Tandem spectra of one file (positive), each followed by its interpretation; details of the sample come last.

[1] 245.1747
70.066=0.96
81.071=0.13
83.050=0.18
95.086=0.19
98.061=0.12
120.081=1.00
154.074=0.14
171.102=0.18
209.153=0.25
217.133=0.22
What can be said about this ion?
Mass differences fit 2 H2O to 209.153. Low-mass fragments fit 120.081 C8H10N+, 95.086 C7H11+, 83.050 C5H7O+, 81.071 C6H9+, 70.066 C4H8N+. Possible markers: 120.081 (phenylalanine immonium), 70.066 (proline immonium). It comes off at 2257 s.

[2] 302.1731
78.022=0.04
84.987=0.04
95.086=0.13 C7H11+
106.050=0.19 C3H8NO3+
256.846=0.04
302.172=1.00 C16H25NNaO3+ precursor
Identity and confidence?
Ion C16H25NNaO3+, likely [M+Na]+ of C16H25NO3; structure open. Another ion of the same compound would help confirm this. (p = 0.84). It comes off at 2269 s.

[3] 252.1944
81.070=0.08 C6H9+
86.097=0.65 C5H12N+
95.086=0.19 C7H11+
98.060=0.12 C5H8NO+
110.060=0.07 C6H8NO+
138.091=0.22 C8H12NO+
164.107=0.07 C10H14NO+ (C5H12O lost)
211.144=1.00
234.185=0.18 C15H24NO+ (H2O lost)
252.195=0.13 C15H26NO2+ precursor
What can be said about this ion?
Best ion formula, uncertain: C15H26NO2+. (p = 0.85). It comes off at 2303 s.

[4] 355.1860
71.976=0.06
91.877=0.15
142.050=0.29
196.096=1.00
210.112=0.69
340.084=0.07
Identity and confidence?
Low-mass fragments fit 142.050 C6H8NO3+. Formula candidates: C17H27N2O6+ 0.13. It comes off at 2332 s.

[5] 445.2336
134.060=0.10 C8H8NO+
204.101=0.30 C12H14NO2+
222.112=0.30 C12H16NO3+
269.127=0.18 C16H17N2O2+
287.138=0.17 C16H19N2O3+
338.930=0.07
339.169=1.00 C20H23N2O3+
357.178=0.36 C20H25N2O4+ (C4H8O2 lost)
375.189=0.10 C20H27N2O5+ (C4H6O lost)
409.210=0.19 C24H29N2O4+ (2 H2O lost)
Identity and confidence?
Ion C24H33N2O6+, likely [M+H]+ of C24H32N2O6; structure open. (p = 0.83). It comes off at 2346 s.

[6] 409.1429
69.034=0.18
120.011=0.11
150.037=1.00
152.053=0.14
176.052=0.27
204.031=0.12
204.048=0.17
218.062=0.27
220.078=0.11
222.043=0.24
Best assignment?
Low-mass fragments fit 69.034 C4H5O+. It comes off at 2348 s.

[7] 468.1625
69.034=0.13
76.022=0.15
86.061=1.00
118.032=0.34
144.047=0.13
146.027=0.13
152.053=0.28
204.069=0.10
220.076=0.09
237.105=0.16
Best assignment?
Low-mass fragments fit 86.061 C4H8NO+, 69.034 C4H5O+. It comes off at 2358 s.

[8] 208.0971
84.960=0.05
120.081=1.00 C8H10N+ (C3H4O3 lost)
136.075=0.06 C8H10NO+ (C3H4O2 lost)
162.091=0.11 C10H12NO+ (CH2O2 lost)
166.086=0.31 C9H12NO2+ (C2H2O lost)
What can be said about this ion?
[M+H]+ of C11H13NO3; best candidate, uncertain: N-acetylphenylalanine, CC(=O)NC(Cc1ccccc1)C(=O)O. Likely class: Carboxylic acids and derivatives. (p = 0.61). It comes off at 2364 s.
Ranked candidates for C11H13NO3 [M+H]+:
N-acetylphenylalanine, CC(=O)NC(Cc1ccccc1)C(=O)O (0.61)
none of these (0.39)

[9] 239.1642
81.070=0.25 C6H9+
95.086=0.38 C7H11+
105.034=1.00 C7H5O+
133.101=0.21 C10H13+
147.117=0.21 C11H15+ (C3H8O3 lost)
161.132=0.22 C12H17+ (C2H6O3 lost)
163.075=0.94
169.076=0.20
203.179=0.40
221.153=0.20 C14H21O2+ (H2O lost)
Annotation?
Ion C14H23O3+, likely [M+H]+ of C14H22O3; structure open. (p = 0.87). It comes off at 2375 s.

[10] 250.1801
57.071=0.05 C4H9+
71.050=0.05 C4H7O+
110.060=0.18 C6H8NO+
124.043=0.22
136.075=0.04 C8H10NO+
138.091=0.12 C8H12NO+
164.107=0.04 C10H14NO+ (C5H10O lost)
222.185=0.18 C14H24NO+ (CO lost)
232.169=0.14 C15H22NO+ (H2O lost)
250.180=1.00 C15H24NO2+ precursor
What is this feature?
Ion C15H24NO2+, likely [M+H]+ of C15H23NO2; structure open. (p = 0.85). It comes off at 2377 s.

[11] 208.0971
84.960=0.05
91.878=0.05
120.081=1.00 C8H10N+ (C3H4O3 lost)
136.075=0.06 C8H10NO+ (C3H4O2 lost)
162.091=0.15 C10H12NO+ (CH2O2 lost)
164.108=0.04
166.086=0.35 C9H12NO2+ (C2H2O lost)
190.123=0.05
What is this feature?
[M+H]+ of C11H13NO3; best candidate, uncertain: N-acetylphenylalanine, CC(=O)NC(Cc1ccccc1)C(=O)O. Likely class: Carboxylic acids and derivatives. (p = 0.61). It comes off at 2385 s.
Ranked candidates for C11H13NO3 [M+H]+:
N-acetylphenylalanine, CC(=O)NC(Cc1ccccc1)C(=O)O (0.61)
none of these (0.39)

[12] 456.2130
322.154=0.09 C19H20N3O2+
327.025=0.13
350.149=0.10 C20H20N3O3+
364.164=0.15 C21H22N3O3+ (C3H8O3 lost)
378.177=0.12
392.196=0.17 C23H26N3O3+ (CH2O2 + H2O lost)
406.210=0.10
410.206=0.16 C23H28N3O4+ (CH2O2 lost)
420.192=0.80 C24H26N3O4+ (2 H2O lost)
438.201=1.00 C24H28N3O5+ (H2O lost)
What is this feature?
Ion C24H30N3O6+, likely [M+H]+ of C24H29N3O6; structure open. (p = 0.83). It comes off at 2394 s.

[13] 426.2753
175.086=0.78 C10H11N2O+
177.065=0.39 C9H9N2O2+
234.184=0.21 C15H24NO+
248.200=0.23 C16H26NO+
349.251=0.15
380.268=1.00 C24H34N3O+ (CH2O2 lost)
381.252=0.29 C24H33N2O2+ (CH3NO lost)
394.249=0.11 C24H32N3O2+ (CH4O lost)
408.264=0.80 C25H34N3O2+ (H2O lost)
409.248=0.77 C25H33N2O3+ (NH3 lost)
Annotation?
Ion C25H36N3O3+, likely [M+H]+ of C25H35N3O3; structure open. (p = 0.72). It comes off at 2399 s.

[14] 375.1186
134.060=1.00 C8H8NO+
162.054=0.05 C9H8NO2+
164.034=0.07 C8H6NO3+
178.049=0.43 C9H8NO3+
182.045=0.29 C8H8NO4+
227.115=0.06
253.097=0.11 C15H13N2O2+
271.107=0.21 C15H15N2O3+
297.086=0.08 C16H13N2O4+ (C2H6O3 lost)
315.097=0.42 C16H15N2O5+ (C2H4O2 lost)
Which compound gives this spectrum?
Ion C18H19N2O7+, likely [M+H]+ of C18H18N2O7; structure open. (p = 0.78). It comes off at 2400 s.

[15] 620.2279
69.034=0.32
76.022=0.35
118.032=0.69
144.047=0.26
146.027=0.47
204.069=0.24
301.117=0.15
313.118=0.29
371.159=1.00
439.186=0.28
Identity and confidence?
Low-mass fragments fit 69.034 C4H5O+. It comes off at 2406 s.

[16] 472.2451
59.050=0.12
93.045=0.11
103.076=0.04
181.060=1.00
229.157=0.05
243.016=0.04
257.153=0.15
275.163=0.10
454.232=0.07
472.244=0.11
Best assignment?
Low-mass fragments fit 59.050 C3H7O+. Formula candidates: C25H34N3O6+ 0.27. It comes off at 2432 s.

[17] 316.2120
57.071=0.06 C4H9+
74.061=0.07 C3H8NO+
81.071=0.09 C6H9+
85.065=0.07 C5H9O+
95.086=0.25 C7H11+
109.101=0.06 C8H13+
120.066=1.00 C4H10NO3+
132.112=0.04
151.148=0.14 C11H19+
310.290=0.04
Annotation?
Tentatively 4-hydroxy-2-(3-oxododecanoylamino)butanoic acid, CCCCCCCCCC(=O)CC(=O)NC(CCO)C(=O)O or a related isomer (C16H29NO5, [M+H]+). Likely class: Carboxylic acids and derivatives. (p = 0.64). It comes off at 2438 s.

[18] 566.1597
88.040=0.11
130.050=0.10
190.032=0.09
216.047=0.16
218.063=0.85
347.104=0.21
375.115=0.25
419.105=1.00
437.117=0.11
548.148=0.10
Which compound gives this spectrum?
Mass differences fit H2O to 548.148, C5H7NO3 to 437.117. Low-mass fragments fit 130.050 C5H8NO3+, 88.040 C3H6NO2+. Formula candidates: C28H28N3O8S+ 0.15. It comes off at 2440 s.

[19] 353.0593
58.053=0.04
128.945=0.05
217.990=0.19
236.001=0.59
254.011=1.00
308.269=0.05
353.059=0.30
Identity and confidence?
Best ion formula, uncertain: C18H13N2O4S+. It comes off at 2446 s.

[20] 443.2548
92.050=0.11 C6H6N+
135.055=0.26 C7H7N2O+
163.050=0.17 C8H7N2O2+
175.086=0.50 C10H11N2O+
177.066=0.28 C9H9N2O2+
195.076=0.23 C9H11N2O3+
257.152=0.08 C17H21O2+
411.245=0.07
425.243=0.17 C25H33N2O4+ (H2O lost)
443.254=1.00 C25H35N2O5+ precursor
Annotation?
Ion C25H35N2O5+, likely [M+H]+ of C25H34N2O5; structure open. (p = 0.84). It comes off at 2452 s.

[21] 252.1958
86.097=0.54 C5H12N+
98.061=0.09 C5H8NO+
121.102=0.05 C9H13+
135.117=0.11 C10H15+
138.091=0.05 C8H12NO+
177.164=0.15 C13H21+ (C2H5NO2 lost)
211.144=1.00
234.185=0.62 C15H24NO+ (H2O lost)
234.206=0.06
252.195=0.22 C15H26NO2+ precursor
What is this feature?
Best ion formula, uncertain: C15H26NO2+. (p = 0.85). It comes off at 2460 s.

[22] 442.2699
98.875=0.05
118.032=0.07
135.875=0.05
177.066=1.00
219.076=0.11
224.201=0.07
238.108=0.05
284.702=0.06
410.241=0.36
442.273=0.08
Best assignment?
Mass differences fit CH4O to 410.241. Formula candidates: C25H36N3O4+ 0.17. It comes off at 2472 s.

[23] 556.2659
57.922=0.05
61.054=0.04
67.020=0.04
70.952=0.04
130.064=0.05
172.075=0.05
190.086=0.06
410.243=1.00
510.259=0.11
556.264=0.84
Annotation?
Mass differences fit CH2O2 to 510.259. Formula candidates: C29H38N3O8+ 0.24; C29H43KNO7+ 0.10. It comes off at 2489 s.

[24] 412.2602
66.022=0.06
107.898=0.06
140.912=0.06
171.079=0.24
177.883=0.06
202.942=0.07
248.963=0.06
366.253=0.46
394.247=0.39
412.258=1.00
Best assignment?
Mass differences fit H2O to 394.247, CH2O2 to 366.253. Formula candidates: C24H34N3O3+ 0.84; C22H39NO4P+ 0.09. The first would be C24H33N3O3 as [M+H]+. If C24H34N3O3+: assigned ions: 394.247 C24H32N3O2+, 366.253 C23H32N3O+. It comes off at 2493 s.

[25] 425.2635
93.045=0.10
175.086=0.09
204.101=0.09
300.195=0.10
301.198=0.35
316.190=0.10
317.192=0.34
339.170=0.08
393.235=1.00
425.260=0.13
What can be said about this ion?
Composition C25H34N3O3+; not identified further. The selected precursor is its M+1 isotope peak. It comes off at 2501 s.

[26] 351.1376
69.034=0.56 C4H5O+
101.060=0.13 C5H9O2+
152.053=1.00 C8H10NS+
154.068=0.13 C8H12NS+
178.068=0.28 C10H12NS+
190.122=0.20 C12H16NO+
206.063=0.65 C11H12NOS+
220.078=0.16 C12H14NOS+
222.094=0.17 C12H16NOS+
223.089=0.31 C11H15N2OS+
What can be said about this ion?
Ion C17H23N2O4S+, likely [M+H]+ of C17H22N2O4S; structure open. Likely class: Carboxylic acids and derivatives. This scan alone may not settle the call. (p = 0.85). It comes off at 2521 s.

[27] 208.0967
120.081=1.00 C8H10N+ (C3H4O3 lost)
136.075=0.03
148.075=0.04
162.091=0.13 C10H12NO+ (CH2O2 lost)
166.086=0.37 C9H12NO2+ (C2H2O lost)
190.122=0.04
Identity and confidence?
[M+H]+ of C11H13NO3; best candidate, uncertain: N-acetylphenylalanine, CC(=O)NC(Cc1ccccc1)C(=O)O. Likely class: Carboxylic acids and derivatives. (p = 0.61). It comes off at 2536 s.
Ranked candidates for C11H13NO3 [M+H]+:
N-acetylphenylalanine, CC(=O)NC(Cc1ccccc1)C(=O)O (0.61)
none of these (0.39)

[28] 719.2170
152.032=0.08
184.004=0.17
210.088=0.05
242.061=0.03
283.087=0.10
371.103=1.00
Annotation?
Best ion formula, uncertain: C34H40N4NaO8S2+. (p = 0.70). It comes off at 2539 s.

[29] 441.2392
77.893=0.05
91.884=0.05
92.050=0.15 C6H6N+
135.055=0.38 C7H7N2O+
163.050=0.22 C8H7N2O2+
175.086=0.07 C10H11N2O+
177.066=0.22 C9H9N2O2+
195.076=0.22 C9H11N2O3+
229.158=0.05 C16H21O+
441.238=1.00 C25H33N2O5+ precursor
What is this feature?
Best ion formula, uncertain: C25H33N2O5+. Another ion of the same compound would help confirm this. (p = 0.61). It comes off at 2572 s.

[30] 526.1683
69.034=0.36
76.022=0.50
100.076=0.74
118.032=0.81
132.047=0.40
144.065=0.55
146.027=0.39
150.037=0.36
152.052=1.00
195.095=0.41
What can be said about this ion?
Low-mass fragments fit 69.034 C4H5O+. It comes off at 2579 s.

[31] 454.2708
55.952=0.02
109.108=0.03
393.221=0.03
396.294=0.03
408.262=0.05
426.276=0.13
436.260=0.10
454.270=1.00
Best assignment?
Mass differences fit H2O to 436.260, CO to 426.276, CH2O2 to 408.262. It comes off at 2581 s.

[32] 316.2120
112.879=0.06
145.899=0.07
202.008=0.07
210.186=0.10 C13H24NO+
212.201=0.21 C13H26NO+
220.170=0.11 C14H22NO+ (C2H8O4 lost)
238.179=1.00 C14H24NO2+ (C2H6O3 lost)
280.191=0.25 C16H26NO3+ (2 H2O lost)
Which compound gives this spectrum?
Best ion formula, uncertain: C16H30NO5+. (p = 0.55). It comes off at 2611 s.

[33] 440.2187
91.884=0.03
257.153=0.05 C17H21O2+
275.164=0.03 C17H23O3+
283.216=0.03 C19H27N2+
351.204=0.03 C22H27N2O2+ (C2H3NO3 lost)
379.202=0.08 C23H27N2O3+ (CH3NO2 lost)
397.211=0.16 C23H29N2O4+ (HNCO lost)
404.195=0.06 C24H26N3O3+ (2 H2O lost)
422.206=0.41 C24H28N3O4+ (H2O lost)
440.217=1.00 C24H30N3O5+ precursor
Annotation?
Best ion formula, uncertain: C24H30N3O5+. (p = 0.54). It comes off at 2613 s.

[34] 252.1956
70.066=0.07 C4H8N+
86.097=0.62 C5H12N+
98.060=0.12 C5H8NO+
110.060=0.04
189.163=0.04 C14H21+ (CH5NO2 lost)
207.174=0.06 C14H23O+ (CH3NO lost)
211.144=1.00
224.200=0.88 C14H26NO+ (CO lost)
234.185=0.05 C15H24NO+ (H2O lost)
252.195=1.00 C15H26NO2+ precursor
What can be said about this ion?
Best ion formula, uncertain: C15H26NO2+. (p = 0.82). It comes off at 2617 s.

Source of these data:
Source: Streptomyces coelicolor
MS platform: Diones UltiMate 3000
Preparation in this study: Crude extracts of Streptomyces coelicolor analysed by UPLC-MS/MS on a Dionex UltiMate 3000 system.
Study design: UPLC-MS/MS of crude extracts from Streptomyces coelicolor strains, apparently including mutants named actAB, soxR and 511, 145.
Data set: Streptomyces data August 2019
